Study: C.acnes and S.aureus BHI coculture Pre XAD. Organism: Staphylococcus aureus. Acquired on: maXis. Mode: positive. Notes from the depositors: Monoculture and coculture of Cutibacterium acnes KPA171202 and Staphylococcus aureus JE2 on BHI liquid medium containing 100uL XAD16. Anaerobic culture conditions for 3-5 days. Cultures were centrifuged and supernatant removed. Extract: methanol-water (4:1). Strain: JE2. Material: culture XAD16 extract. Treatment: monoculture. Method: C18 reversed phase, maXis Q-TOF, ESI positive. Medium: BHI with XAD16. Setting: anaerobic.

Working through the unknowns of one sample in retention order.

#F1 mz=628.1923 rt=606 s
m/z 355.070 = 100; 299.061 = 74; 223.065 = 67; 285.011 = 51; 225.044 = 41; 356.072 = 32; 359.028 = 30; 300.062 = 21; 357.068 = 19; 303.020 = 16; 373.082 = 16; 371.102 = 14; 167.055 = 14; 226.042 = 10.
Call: Likely siloxane background ion.

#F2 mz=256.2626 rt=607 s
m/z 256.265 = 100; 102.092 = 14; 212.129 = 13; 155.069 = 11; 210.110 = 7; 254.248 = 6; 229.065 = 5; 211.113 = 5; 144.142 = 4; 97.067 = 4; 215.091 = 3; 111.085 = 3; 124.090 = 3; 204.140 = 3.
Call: Ion formula probably C16H34NO+. A better scan would help confirm this.

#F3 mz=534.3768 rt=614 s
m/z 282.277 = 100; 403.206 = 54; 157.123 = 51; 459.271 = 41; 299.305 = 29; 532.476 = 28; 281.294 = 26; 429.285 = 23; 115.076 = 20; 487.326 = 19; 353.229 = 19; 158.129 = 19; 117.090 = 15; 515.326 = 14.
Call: By mass alone: 157.123 C9H17O2+, 115.076 C6H11O2+.

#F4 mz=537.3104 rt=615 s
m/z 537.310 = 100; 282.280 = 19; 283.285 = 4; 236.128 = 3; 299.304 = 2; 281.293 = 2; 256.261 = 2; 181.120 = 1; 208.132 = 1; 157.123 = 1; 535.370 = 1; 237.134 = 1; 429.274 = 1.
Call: Ion formula probably C31H47NaO4P+. This ion alone may not settle the call.

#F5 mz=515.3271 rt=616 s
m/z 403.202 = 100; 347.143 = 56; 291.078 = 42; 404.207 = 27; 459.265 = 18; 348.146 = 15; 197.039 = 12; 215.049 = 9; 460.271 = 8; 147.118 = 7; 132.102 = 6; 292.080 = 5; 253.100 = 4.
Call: Candidate ion formulas, none certain: C33H43N2O3+ 0.20. Precursor loses C4H8 to 459.265. By mass alone: 147.118 C11H15+.

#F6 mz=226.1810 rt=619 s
m/z 95.087 = 100; 131.085 = 87 <C10H11+>; 107.086 = 71 <C8H11+>; 105.072 = 55; 173.133 = 41 <C13H17+>; 147.118 = 33 <C11H15+>; 121.102 = 32 <C9H13+>; 145.103 = 30; 109.102 = 30 <C8H13+>; 117.070 = 24 <C9H9+>; 183.088 = 23; 97.065 = 21 <C6H9O+>; 132.090 = 16; 109.066 = 16.
Call: Composition C13H24NO2+; not identified further. A better scan would help confirm this.

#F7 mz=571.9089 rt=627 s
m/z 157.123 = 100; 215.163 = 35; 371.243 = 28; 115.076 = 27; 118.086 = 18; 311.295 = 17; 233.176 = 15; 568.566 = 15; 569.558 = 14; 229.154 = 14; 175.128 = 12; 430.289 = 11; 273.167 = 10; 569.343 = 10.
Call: By mass alone: 157.123 C9H17O2+, 118.086 C5H12NO2+, 115.076 C6H11O2+.

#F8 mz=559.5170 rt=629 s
m/z 559.520 = 100 <precursor>; 177.090 = 11 <C9H14NaO2+>; 176.064 = 2; 157.123 = 2 <C9H17O2+>; 193.121 = 2 <C10H18NaO2+>; 517.270 = 2; 178.087 = 1; 282.174 = 1; 255.161 = 1; 557.431 = 1; 115.079 = 1; 238.127 = 1; 518.276 = 1; 119.051 = 1.
Call: Tentatively N-[2-(hexadecanoylamino)ethyl]hexadecanamide, CCCCCCCCCCCCCCCC(=O)NCCNC(=O)CCCCCCCCCCCCCCC or a related isomer (C34H68N2O2, [M+Na]+). This ion alone may not settle the call.

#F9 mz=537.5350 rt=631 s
m/z 282.280 = 100 <C18H36NO+>; 283.286 = 17; 281.297 = 16 <C18H37N2+>; 299.306 = 13 <C18H39N2O+>.
Call: Tentatively N-[2-(hexadecanoylamino)ethyl]hexadecanamide, CCCCCCCCCCCCCCCC(=O)NCCNC(=O)CCCCCCCCCCCCCCC or a related isomer (C34H68N2O2, [M+H]+).
Ranked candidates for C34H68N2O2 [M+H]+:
  0.68 N-[2-(hexadecanoylamino)ethyl]hexadecanamide, CCCCCCCCCCCCCCCC(=O)NCCNC(=O)CCCCCCCCCCCCCCC
  0.32 none of these

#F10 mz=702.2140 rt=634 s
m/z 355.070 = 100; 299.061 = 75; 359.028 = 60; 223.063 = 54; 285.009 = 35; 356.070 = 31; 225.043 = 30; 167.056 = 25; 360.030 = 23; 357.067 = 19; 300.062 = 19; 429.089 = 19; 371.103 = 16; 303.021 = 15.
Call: Likely siloxane background ion.

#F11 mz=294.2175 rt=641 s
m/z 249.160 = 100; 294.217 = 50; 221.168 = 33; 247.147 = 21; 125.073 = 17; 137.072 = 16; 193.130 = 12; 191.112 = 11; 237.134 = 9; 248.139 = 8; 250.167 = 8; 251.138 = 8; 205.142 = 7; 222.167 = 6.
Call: Ion formula probably C16H28N3O2+. A better scan would help confirm this.

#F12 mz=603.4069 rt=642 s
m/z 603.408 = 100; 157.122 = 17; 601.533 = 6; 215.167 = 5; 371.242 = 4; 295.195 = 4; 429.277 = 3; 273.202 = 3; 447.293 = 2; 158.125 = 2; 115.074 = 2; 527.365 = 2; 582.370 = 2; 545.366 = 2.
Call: Ion formula probably C30H60NaO10+. A better scan would help confirm this.

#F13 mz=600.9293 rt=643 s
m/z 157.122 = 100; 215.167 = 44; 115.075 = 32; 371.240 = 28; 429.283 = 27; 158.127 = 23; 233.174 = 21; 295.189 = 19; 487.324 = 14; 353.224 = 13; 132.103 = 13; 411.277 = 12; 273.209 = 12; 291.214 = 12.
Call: By mass alone: 132.103 C6H14NO2+.

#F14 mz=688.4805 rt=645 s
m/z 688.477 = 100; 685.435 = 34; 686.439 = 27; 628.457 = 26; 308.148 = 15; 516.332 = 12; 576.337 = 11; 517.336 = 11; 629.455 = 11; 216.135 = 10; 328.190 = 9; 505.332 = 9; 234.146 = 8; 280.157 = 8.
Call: Ion formula probably C40H66NO8+. A better scan would help confirm this.

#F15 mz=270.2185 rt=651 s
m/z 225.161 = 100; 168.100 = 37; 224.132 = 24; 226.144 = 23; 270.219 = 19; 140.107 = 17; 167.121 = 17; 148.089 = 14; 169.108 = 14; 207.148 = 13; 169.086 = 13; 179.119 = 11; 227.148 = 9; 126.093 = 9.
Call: Composition C14H28N3O2+; not identified further. A better scan would help confirm this.

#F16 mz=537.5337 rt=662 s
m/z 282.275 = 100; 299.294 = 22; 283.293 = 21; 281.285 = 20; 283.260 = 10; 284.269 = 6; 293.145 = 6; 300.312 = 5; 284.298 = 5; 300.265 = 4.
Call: Ion formula probably C34H69N2O2+. Some main peaks are unassigned, so the spectrum may be mixed.

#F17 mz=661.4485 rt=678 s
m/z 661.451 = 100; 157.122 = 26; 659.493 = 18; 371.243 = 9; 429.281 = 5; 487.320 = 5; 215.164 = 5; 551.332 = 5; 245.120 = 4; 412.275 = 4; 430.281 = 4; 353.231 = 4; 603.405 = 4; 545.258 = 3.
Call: Unknown.

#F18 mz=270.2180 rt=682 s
m/z 225.161 = 100 <C12H21N2O2+>; 226.142 = 43; 168.102 = 30 <C9H14NO2+>; 169.087 = 24; 167.119 = 24 <C9H15N2O+>; 224.127 = 14; 140.106 = 12; 230.145 = 9; 207.147 = 9; 179.117 = 7; 98.057 = 7; 212.128 = 7; 254.249 = 7; 148.088 = 6 <C8H10N3+>.
Call: Ion C14H28N3O2+, likely [M+H]+ of C14H27N3O2; structure open. A better scan would help confirm this.

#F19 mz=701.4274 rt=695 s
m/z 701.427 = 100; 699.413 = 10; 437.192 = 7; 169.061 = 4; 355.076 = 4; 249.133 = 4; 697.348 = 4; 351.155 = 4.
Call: Ion formula probably C40H61O10+. A better scan would help confirm this.

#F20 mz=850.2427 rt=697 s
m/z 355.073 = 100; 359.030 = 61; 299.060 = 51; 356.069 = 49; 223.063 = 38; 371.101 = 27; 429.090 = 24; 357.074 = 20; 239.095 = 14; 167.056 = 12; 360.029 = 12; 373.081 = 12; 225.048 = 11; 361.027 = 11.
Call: Likely siloxane background ion.

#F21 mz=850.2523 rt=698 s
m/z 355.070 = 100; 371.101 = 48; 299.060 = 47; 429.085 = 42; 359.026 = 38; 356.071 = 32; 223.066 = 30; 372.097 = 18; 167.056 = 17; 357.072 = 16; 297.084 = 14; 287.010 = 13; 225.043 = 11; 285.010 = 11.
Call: Likely siloxane background ion.

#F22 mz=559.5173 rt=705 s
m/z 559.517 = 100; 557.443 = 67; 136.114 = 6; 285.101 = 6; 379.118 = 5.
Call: Ion formula probably C34H68N2NaO2+. This ion alone may not settle the call.

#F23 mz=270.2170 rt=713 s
m/z 225.160 = 100 <C12H21N2O2+>; 168.101 = 41; 226.145 = 28; 140.107 = 20 <C8H14NO+>; 98.060 = 18 <C5H8NO+>; 207.150 = 18 <C12H19N2O+>; 167.117 = 17; 112.077 = 10 <C6H10NO+>; 169.086 = 9; 212.124 = 7; 179.119 = 6; 169.110 = 6; 224.131 = 5; 230.140 = 5.
Call: Composition C14H28N3O2+; not identified further. A better scan would help confirm this.

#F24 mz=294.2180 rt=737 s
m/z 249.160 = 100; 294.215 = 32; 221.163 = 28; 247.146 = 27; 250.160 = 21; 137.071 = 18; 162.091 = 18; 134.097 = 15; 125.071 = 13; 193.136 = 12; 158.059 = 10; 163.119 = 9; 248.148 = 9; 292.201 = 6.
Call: Candidate ion formulas, none certain: C16H28N3O2+ 0.09. By mass alone: 134.097 C9H12N+, 125.071 C6H9N2O+.

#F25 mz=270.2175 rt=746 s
m/z 225.160 = 100 <C12H21N2O2+>; 168.103 = 32 <C9H14NO2+>; 226.146 = 25; 207.153 = 16; 140.106 = 15; 167.122 = 14; 169.086 = 12; 270.220 = 12 <precursor>; 122.098 = 7; 224.124 = 6; 95.087 = 6; 180.138 = 5 <C11H18NO+>; 254.248 = 5; 179.112 = 4.
Call: Ion C14H28N3O2+, likely [M+H]+ of C14H27N3O2; structure open. A better scan would help confirm this.

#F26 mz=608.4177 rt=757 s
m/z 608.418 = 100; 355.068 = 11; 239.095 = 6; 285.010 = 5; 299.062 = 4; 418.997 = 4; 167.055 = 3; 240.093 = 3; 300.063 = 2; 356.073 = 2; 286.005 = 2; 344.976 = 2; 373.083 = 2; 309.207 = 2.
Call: Likely siloxane background ion.

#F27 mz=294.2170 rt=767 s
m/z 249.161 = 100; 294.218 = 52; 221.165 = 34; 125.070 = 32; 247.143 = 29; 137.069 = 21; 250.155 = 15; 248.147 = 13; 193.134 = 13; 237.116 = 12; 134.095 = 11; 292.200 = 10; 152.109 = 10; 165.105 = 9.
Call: Precursor loses C2H7N to 249.161.

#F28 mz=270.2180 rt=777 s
m/z 225.160 = 100 <C12H21N2O2+>; 168.102 = 74 <C9H14NO2+>; 226.144 = 44; 140.108 = 29 <C8H14NO+>; 207.148 = 22; 167.118 = 22 <C9H15N2O+>; 270.217 = 22 <precursor>; 112.075 = 21 <C6H10NO+>; 169.085 = 18; 95.089 = 12; 107.065 = 10; 225.125 = 10; 167.070 = 8; 126.089 = 7.
Call: Ion C14H28N3O2+, likely [M+H]+ of C14H27N3O2; structure open. A better scan would help confirm this.

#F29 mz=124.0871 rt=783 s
m/z 124.087 = 100 <precursor>; 107.060 = 17 <C6H7N2+>; 122.097 = 9; 108.076 = 3.
Call: Ion C6H10N3+, likely [M+H]+ of C6H9N3; structure open.
Ranked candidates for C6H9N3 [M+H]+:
  0.34 benzene-1,3,5-triamine, Nc1cc(N)cc(N)c1
  0.17 benzene-1,2,4-triamine, Nc1ccc(N)c(N)c1
  0.49 none of these

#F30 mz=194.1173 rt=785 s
m/z 135.044 = 100 <C8H7O2+>; 107.050 = 52 <C7H7O+>; 194.116 = 11 <precursor>; 136.046 = 10; 105.069 = 9.
Call: Composition C11H16NO2+; not identified further. A better scan would help confirm this.
Ranked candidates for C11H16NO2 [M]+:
  0.24 (4-carboxyphenyl)methyl-trimethylazanium, C[N+](C)(C)Cc1ccc(C(=O)O)cc1
  0.76 none of these

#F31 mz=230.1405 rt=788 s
m/z 230.140 = 100 <precursor>; 124.088 = 52 <C6H10N3+>; 148.086 = 48 <C8H10N3+>; 149.081 = 23; 107.063 = 18; 189.117 = 10; 118.966 = 8; 190.097 = 6; 204.109 = 5; 121.966 = 5; 226.074 = 4; 122.068 = 4; 118.091 = 4; 228.130 = 4.
Call: Ion formula probably C12H16N5+. The call may need more than this one scan.
